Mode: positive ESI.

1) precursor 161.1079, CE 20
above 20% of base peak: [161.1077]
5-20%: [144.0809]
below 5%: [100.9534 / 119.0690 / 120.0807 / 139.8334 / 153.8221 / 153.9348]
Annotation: C10H13N2+; most likely C10H12N2 as [M+H]+. No structure assigned. A better scan would help confirm this.
Structure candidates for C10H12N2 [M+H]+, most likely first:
1-[4-(methyliminomethyl)phenyl]ethanimine, CN=Cc1ccc(C(C)=N)cc1 0.06
N'-(2-phenylethenyl)ethanimidamide, CC(N)=NC=Cc1ccccc1 0.04
something else 0.90
Peak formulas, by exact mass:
120.0807: C8H10N+
144.0809: C10H10N+
161.1077: C10H13N2+ precursor

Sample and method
Source: Bacteroides uniformis
Instrument: Thermo Orbitrap Exploris 480
Material: culture supernatant
Medium: tryptic soy broth
Strain: strain H8
This injection: condition: MECFS; sample source: Human gut bacteria
Dataset: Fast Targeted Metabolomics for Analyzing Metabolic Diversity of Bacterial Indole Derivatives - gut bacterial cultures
